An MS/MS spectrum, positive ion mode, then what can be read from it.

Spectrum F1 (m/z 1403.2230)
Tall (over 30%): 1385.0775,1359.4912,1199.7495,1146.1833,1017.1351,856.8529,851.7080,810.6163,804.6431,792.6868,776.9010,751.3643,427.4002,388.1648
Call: Best ion formula, uncertain: C86H164NO12+. This ion alone may not settle the call. Much of the strong signal is not assigned to this ion. Eluted at 66.4 min.

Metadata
Organism or sample type: Papio anubis
Acquired on: LTQ Orbitrap Velos (Thermo Scientific)
Preparation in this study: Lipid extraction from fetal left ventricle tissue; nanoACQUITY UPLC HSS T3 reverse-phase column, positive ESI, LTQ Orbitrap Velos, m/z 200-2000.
Material: fetal cardiac tissue
Data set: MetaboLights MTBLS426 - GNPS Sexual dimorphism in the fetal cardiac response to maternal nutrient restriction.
Tags: Papio anubis
